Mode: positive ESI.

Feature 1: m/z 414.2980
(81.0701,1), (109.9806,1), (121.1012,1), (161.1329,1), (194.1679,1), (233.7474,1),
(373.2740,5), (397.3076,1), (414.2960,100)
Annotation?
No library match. Ranked ion formulas (unconfirmed): C26H40NO3+, score 0.11. Fragments with one fitting formula: 161.1329 C12H17+, 121.1012 C9H13+, 81.0701 C6H9+. Eluted at 5.2 min.

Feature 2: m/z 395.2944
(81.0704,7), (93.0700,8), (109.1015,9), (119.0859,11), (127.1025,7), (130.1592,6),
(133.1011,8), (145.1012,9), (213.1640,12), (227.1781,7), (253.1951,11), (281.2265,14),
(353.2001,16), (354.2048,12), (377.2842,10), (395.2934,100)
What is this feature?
Best ion formula, uncertain: C27H39O2+. Eluted at 5.3 min.
Peak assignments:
  395.2934 = C27H39O2+ precursor
  377.2842 = C27H37O+ loss of H2O
  281.2265 = C21H29+ loss of C6H10O2
  253.1951 = C19H25+ loss of C8H14O2
  213.1640 = C16H21+ loss of C11H18O2
  145.1012 = C11H13+
  133.1011 = C10H13+
  119.0859 = C9H11+
  109.1015 = C8H13+
  93.0700 = C7H9+
  81.0704 = C6H9+
Candidates, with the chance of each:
  Calcipotriol, C=C1C(=CC=C2CCCC3(C)C2CCC3C(C)C=CC(O)C2CC2)CC(O)CC1O as [M+H-H2O]+ (22%)
  C=C1C(=CC=C2CCCC3(C)C2CCC3C(C)C#CC=C(C)C)CC(O)CC1O as [M+H]+ (9%)
  C=C1CCC(O)CC1=CC=C1CCCC2(C)C(C(C)CC#CC(C)(C)O)=CCC12 as [M+H]+ (8%)
  C=C1CCC(O)CC1=CC=C1CCCC2(C)C1CCC2C(C)C=CC(=O)C1CC1 as [M+H]+ (5%)
  C=C1C(=CC=C2CCCC3(C)C2CCC3C(C)CC#CC(C)(C)O)CC(O)CC1O as [M+H-H2O]+ (3%)
  none of these (53%)

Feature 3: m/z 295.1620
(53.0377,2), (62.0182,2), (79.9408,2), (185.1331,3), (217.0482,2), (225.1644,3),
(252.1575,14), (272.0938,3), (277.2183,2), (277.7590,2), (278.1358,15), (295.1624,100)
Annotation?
Best ion formula, uncertain: C13H24N2NaO4+. This scan alone may not settle the call. Eluted at 5.4 min.
Peak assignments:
  295.1624 = C13H24N2NaO4+ precursor
  278.1358 = C13H21NNaO4+ loss of NH3
  252.1575 = C12H23NNaO3+ loss of HNCO
  53.0377 = C4H5+

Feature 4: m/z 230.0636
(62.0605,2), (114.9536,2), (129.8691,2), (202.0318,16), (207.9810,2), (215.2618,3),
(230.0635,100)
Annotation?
Composition C13H12NOS+; not identified further. This scan alone may not settle the call. Eluted at 5.2 min.
Peak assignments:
  230.0635 = C13H12NOS+ precursor
  202.0318 = C11H8NOS+ loss of C2H4
Candidates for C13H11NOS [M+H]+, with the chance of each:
  CCN1C(=O)c2cccc3c(S)ccc1c23 (in silico) (12%)
  none of these (88%)

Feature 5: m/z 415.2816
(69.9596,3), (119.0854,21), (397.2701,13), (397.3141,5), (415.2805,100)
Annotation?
Best ion formula, uncertain: C24H40NaO4+. Eluted at 5.3 min.
Peak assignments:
  415.2805 = C24H40NaO4+ precursor
  397.2701 = C24H38NaO3+ loss of H2O
  119.0854 = C9H11+

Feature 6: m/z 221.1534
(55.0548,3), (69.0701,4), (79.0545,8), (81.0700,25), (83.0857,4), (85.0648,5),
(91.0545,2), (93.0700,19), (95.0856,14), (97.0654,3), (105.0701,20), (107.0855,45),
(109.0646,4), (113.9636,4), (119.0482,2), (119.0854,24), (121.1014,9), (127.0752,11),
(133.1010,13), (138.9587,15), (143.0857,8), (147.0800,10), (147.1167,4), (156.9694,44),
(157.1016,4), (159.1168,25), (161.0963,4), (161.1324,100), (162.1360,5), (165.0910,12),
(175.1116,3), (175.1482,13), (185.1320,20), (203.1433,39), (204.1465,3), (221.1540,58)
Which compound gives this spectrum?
Ion C14H21O2+, likely [M+H]+ of C14H20O2; structure open. Eluted at 5.2 min.
Peak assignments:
  221.1540 = C14H21O2+ precursor
  203.1433 = C14H19O+ loss of H2O
  185.1320 = C14H17+ loss of 2 H2O
  175.1482 = C13H19+ loss of CH2O2
  165.0910 = C10H13O2+ loss of C4H8
  161.1324 = C12H17+ loss of C2H4O2
  161.0963 = C11H13O+ loss of C3H8O
  159.1168 = C12H15+ loss of C2H6O2
  147.1167 = C11H15+ loss of C3H6O2
  147.0800 = C10H11O+ loss of C4H10O
  143.0857 = C11H11+ loss of C3H10O2
  133.1010 = C10H13+ loss of C4H8O2
  127.0752 = C7H11O2+ loss of C7H10
  121.1014 = C9H13+ loss of C5H8O2
  119.0854 = C9H11+ loss of C5H10O2
  107.0855 = C8H11+ loss of C6H10O2
  105.0701 = C8H9+ loss of C6H12O2
  95.0856 = C7H11+ loss of C7H10O2
  93.0700 = C7H9+ loss of C7H12O2
  85.0648 = C5H9O+ loss of C9H12O
  83.0857 = C6H11+ loss of C8H10O2
  81.0700 = C6H9+ loss of C8H12O2
  79.0545 = C6H7+ loss of C8H14O2
  69.0701 = C5H9+ loss of C9H12O2

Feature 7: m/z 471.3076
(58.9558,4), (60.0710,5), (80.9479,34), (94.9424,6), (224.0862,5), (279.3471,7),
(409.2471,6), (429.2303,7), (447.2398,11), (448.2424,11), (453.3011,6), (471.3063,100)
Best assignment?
Best ion formula, uncertain: C27H44NaO5+. This scan alone may not settle the call. Eluted at 5.3 min.

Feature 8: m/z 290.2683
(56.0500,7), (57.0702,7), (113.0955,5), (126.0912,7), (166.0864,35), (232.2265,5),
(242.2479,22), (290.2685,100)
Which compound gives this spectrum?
Best ion formula, uncertain: C16H36NO3+. Eluted at 5.2 min.
Peak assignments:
  290.2685 = C16H36NO3+ precursor
  242.2479 = C15H32NO+ loss of CH4O2
  232.2265 = C13H30NO2+ loss of C3H6O
  126.0912 = C7H12NO+ loss of C9H24O2
  113.0955 = C7H13O+ loss of C9H23NO2
  57.0702 = C4H9+
  56.0500 = C3H6N+
Candidates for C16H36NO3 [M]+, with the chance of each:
  dodecyl-hydroxy-bis(2-hydroxyethyl)azanium, CCCCCCCCCCCC[N+](O)(CCO)CCO (31%)
  CCCCCCCCCCCC[N+](CO)(CO)CCO (in silico) (6%)
  none of these (63%)

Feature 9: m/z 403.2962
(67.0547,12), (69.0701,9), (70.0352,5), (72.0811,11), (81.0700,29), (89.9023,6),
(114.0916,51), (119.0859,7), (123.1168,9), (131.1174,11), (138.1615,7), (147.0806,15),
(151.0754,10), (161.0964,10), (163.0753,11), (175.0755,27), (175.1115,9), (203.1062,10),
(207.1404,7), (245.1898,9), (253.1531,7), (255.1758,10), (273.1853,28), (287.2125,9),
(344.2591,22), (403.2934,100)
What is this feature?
Best ion formula, uncertain: C24H39N2O3+. Eluted at 5.4 min.
Peak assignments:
  403.2934 = C24H39N2O3+ precursor
  344.2591 = C22H34NO2+ loss of C2H5NO
  287.2125 = C18H27N2O+ loss of C6H12O2
  273.1853 = C18H25O2+ loss of C6H14N2O
  245.1898 = C17H25O+ loss of C7H14N2O2
  203.1062 = C13H15O2+
  175.1115 = C12H15O+
  175.0755 = C11H11O2+
  163.0753 = C10H11O2+
  161.0964 = C11H13O+
  151.0754 = C9H11O2+
  147.0806 = C10H11O+
  131.1174 = C6H15N2O+
  123.1168 = C9H15+
  119.0859 = C9H11+
  114.0916 = C6H12NO+
  81.0700 = C6H9+
  72.0811 = C4H10N+
  69.0701 = C5H9+
  67.0547 = C5H7+

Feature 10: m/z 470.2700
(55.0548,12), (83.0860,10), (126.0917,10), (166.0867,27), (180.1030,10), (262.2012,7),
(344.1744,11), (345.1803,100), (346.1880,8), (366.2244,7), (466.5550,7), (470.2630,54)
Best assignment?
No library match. No formula scored well. Fragments with one fitting formula: 166.0867 C9H12NO2+, 126.0917 C7H12NO+, 83.0860 C6H11+, 55.0548 C4H7+. Eluted at 5.2 min.

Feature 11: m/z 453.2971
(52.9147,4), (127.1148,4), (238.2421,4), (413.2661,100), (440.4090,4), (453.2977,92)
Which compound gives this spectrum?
Best ion formula, uncertain: C27H42NaO4+. This ion alone may not settle the call. Eluted at 5.3 min.
Peak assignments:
  453.2977 = C27H42NaO4+ precursor
  413.2661 = C24H38NaO4+ loss of C3H4

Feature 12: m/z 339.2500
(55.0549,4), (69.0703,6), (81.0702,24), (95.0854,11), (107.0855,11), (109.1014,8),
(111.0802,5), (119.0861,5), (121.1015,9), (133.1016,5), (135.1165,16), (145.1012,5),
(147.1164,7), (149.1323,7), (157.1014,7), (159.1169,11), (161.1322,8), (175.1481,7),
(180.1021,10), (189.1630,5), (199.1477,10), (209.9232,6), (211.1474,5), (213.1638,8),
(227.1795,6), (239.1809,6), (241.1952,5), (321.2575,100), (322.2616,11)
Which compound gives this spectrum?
Best ion formula, uncertain: C18H36NaO4+. The call may need more than this one scan. Eluted at 5.2 min.

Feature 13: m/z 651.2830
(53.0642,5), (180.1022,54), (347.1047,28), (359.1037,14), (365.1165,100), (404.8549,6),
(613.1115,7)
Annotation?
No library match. Ranked ion formulas (unconfirmed): C40H40N2NaO5+, score 0.43. Eluted at 5.2 min.

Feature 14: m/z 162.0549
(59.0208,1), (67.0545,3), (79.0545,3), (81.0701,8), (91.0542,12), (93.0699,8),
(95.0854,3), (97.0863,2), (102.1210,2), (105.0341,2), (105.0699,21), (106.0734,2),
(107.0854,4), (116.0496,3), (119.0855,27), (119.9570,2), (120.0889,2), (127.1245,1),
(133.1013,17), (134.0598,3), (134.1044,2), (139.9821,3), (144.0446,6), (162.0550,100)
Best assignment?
Ion C9H8NO2+, likely [M+H]+ of C9H7NO2; structure open. Eluted at 5.4 min.

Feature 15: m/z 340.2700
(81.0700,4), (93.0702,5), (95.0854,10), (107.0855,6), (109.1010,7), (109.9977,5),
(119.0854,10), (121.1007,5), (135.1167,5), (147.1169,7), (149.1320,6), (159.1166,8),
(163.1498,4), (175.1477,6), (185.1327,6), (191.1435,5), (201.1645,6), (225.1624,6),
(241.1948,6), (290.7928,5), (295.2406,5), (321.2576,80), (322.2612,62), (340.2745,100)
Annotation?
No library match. No formula scored well. Fragments with one fitting formula: 149.1320 C11H17+, 135.1167 C10H15+, 121.1007 C9H13+, 119.0854 C9H11+, 109.1010 C8H13+, 107.0855 C8H11+, 95.0854 C7H11+, 93.0702 C7H9+, 81.0700 C6H9+. Eluted at 5.3 min.

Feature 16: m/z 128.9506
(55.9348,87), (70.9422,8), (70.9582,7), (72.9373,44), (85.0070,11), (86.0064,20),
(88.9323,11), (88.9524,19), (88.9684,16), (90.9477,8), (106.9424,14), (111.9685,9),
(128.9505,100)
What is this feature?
Reads as inorganic or metal-containing ion. Eluted at 5.2 min.

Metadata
Sample origin: Rattus norvegicus
Instrument: Q Exactive
Study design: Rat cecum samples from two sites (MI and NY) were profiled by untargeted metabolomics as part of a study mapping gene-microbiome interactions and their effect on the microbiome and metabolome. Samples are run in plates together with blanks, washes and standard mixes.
Sample metadata: setting: site NY; method: C18 reverse phase, positive mode, Q Exactive; extract: 50% MeOH; material: cecum
Dataset: CMI - SEED - Cecum Metabolomics
